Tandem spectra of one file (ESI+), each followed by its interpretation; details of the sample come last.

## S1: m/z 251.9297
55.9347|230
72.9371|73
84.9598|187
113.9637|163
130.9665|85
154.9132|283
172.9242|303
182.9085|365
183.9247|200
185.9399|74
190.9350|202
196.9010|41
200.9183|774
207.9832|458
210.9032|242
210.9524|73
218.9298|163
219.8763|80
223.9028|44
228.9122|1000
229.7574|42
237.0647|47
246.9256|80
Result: Likely inorganic or metal-containing ion. It comes off at 423 s.

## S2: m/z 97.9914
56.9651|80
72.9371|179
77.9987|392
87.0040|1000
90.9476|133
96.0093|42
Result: Likely magnesium adduct ion: MgC2H4NS+. It comes off at 430 s.

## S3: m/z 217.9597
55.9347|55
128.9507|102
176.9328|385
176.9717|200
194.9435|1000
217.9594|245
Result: Likely inorganic or metal-containing ion. It comes off at 423 s.

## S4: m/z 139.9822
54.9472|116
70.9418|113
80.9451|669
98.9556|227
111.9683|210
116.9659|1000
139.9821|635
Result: Likely inorganic or metal-containing ion. It comes off at 432 s.

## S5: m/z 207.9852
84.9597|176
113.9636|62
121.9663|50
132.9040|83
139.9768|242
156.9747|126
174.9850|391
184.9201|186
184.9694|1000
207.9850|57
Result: Likely inorganic or metal-containing ion. It comes off at 424 s.

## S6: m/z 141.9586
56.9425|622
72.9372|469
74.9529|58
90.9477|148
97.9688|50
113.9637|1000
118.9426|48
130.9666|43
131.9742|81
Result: Likely inorganic or metal-containing ion. It comes off at 427 s.

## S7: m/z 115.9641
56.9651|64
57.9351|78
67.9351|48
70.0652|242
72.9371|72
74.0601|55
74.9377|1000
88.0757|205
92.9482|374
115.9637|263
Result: Likely nickel adduct ion: NiC2H4NO+. It comes off at 428 s.

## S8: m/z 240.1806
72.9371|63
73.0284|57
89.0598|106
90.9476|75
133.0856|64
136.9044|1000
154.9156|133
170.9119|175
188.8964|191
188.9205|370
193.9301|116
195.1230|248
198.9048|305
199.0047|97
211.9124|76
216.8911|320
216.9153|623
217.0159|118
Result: Best ion formula, uncertain: C10H26NO5+. This spectrum alone may not be enough to confirm it. Much of the strong signal is not assigned to this ion. It comes off at 427 s.

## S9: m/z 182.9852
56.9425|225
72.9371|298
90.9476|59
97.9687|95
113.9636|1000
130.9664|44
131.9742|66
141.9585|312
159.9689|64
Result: Likely inorganic or metal-containing ion. It comes off at 429 s.

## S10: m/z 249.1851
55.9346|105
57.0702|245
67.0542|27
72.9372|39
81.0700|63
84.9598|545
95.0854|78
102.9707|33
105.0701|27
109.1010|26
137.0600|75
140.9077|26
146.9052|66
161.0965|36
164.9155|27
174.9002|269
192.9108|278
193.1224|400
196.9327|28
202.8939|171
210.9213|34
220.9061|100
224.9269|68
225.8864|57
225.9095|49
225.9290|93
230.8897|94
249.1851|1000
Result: Best ion formula, uncertain: C16H25O2+. It comes off at 426 s.

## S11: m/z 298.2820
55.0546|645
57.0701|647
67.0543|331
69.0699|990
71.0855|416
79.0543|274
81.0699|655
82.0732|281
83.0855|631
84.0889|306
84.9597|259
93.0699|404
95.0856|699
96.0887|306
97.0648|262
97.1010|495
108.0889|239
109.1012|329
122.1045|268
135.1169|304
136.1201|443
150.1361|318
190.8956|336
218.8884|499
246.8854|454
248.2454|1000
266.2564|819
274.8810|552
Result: Composition C19H37O2+; not identified further. Class: Fatty Acyls. The selected precursor is its M+1 isotope peak. It comes off at 430 s.

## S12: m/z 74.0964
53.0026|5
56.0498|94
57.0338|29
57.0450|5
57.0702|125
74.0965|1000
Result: Composition C4H12N+; not identified further. Class: Organonitrogen compounds. It comes off at 428 s.
Peaks: 74.0965 = precursor | 57.0702 = C4H9+ (loss of NH3)

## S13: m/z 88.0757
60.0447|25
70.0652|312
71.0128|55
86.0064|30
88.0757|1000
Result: Ion C4H10NO+, likely [M+H]+ of C4H9NO; structure open. It comes off at 425 s.
Peaks: 88.0757 = precursor | 70.0652 = C4H8N+ (loss of H2O) | 60.0447 = C2H6NO+ (loss of C2H4)
Chance of each structure for C4H9NO [M+H]+: 2-methylazetidin-2-ol, CC1(O)CCN1: 0.04 | 3-aminobut-3-en-2-ol, C=C(N)C(C)O: 0.04 | 1-imino-2-methylpropan-2-ol, CC(C)(O)C=N: 0.03 | none of these: 0.89

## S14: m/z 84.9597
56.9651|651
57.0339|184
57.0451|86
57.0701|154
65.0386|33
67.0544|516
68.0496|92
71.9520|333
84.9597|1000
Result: Mass differences fit CO to 56.9651. It comes off at 431 s.

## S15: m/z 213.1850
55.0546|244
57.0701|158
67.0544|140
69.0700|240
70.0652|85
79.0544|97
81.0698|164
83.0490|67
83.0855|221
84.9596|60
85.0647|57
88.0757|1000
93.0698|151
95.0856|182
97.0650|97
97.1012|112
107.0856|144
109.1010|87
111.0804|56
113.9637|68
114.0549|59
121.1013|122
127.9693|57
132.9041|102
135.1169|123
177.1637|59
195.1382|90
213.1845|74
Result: Composition C13H25O2+; not identified further. It comes off at 425 s.
Peaks: 213.1845 = precursor | 177.1637 = C13H21+ (loss of 2 H2O) | 135.1169 = C10H15+ (loss of C3H10O2) | 111.0804 = C7H11O+ | 109.1010 = C8H13+ | 107.0856 = C8H11+ | 97.1012 = C7H13+ | 97.0650 = C6H9O+ | 95.0856 = C7H11+ | 93.0698 = C7H9+ | 85.0647 = C5H9O+ | 83.0855 = C6H11+ | 83.0490 = C5H7O+ | 81.0698 = C6H9+ | 79.0544 = C6H7+ | 69.0700 = C5H9+ | 67.0544 = C5H7+ | 57.0701 = C4H9+ | 55.0546 = C4H7+

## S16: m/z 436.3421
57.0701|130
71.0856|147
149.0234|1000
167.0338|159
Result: Ion C26H46NO4+, likely [M+NH4]+ of C26H42O4; structure open. Class: Benzene and substituted derivatives. It comes off at 428 s.
Peaks: 167.0338 = C8H7O4+ | 149.0234 = C8H5O3+ | 71.0856 = C5H11+ | 57.0701 = C4H9+
Chance of each structure for C26H42O4 [M+NH4]+: Dinonyl phthalate, CCCCCCCCCOC(=O)c1ccccc1C(=O)OCCCCCCCCC: 0.11 | Octyl decyl phthalate, CCCCCCCCCCOC(=O)c1ccccc1C(=O)OCCCCCCCC: 0.05 | 1-O-heptyl 2-O-undecyl benzene-1,2-dicarboxylate, CCCCCCCCCCCOC(=O)c1ccccc1C(=O)OCCCCCCC: 0.04 | bis(2-ethylheptyl) benzene-1,2-dicarboxylate, CCCCCC(CC)COC(=O)c1ccccc1C(=O)OCC(CC)CCCCC: 0.03 | none of these: 0.77

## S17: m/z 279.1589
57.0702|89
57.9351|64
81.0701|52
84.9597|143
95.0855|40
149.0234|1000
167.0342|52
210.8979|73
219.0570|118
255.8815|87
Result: Ion C16H23O4+, likely [M+H]+ of C16H22O4; structure open. Class: Benzene and substituted derivatives. It comes off at 427 s.
Peaks: 167.0342 = C8H7O4+ | 149.0234 = C8H5O3+ | 95.0855 = C7H11+ | 81.0701 = C6H9+ | 57.0702 = C4H9+
Chance of each structure for C16H22O4 [M+H]+: Dibutyl phthalate, CCCCOC(=O)c1ccccc1C(=O)OCCCC: 0.30 | Diisobutyl phthalate, CC(C)COC(=O)c1ccccc1C(=O)OCC(C)C: 0.08 | none of these: 0.62

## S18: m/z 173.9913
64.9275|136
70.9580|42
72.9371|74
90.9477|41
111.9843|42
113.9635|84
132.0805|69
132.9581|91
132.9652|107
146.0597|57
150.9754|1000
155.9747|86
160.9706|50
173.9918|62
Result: Likely inorganic or metal-containing ion. It comes off at 426 s.

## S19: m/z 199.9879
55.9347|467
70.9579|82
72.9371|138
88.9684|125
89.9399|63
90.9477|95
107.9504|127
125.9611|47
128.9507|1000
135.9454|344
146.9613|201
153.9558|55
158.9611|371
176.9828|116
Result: Likely inorganic or metal-containing ion. It comes off at 428 s.

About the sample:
Instrument: Q Exactive
Preparation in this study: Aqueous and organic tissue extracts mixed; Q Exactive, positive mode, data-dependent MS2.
Run type: pooled QC
Method: Q Exactive, positive mode, ddMS2
Data set: Mice GIMap Oesophagus Positive
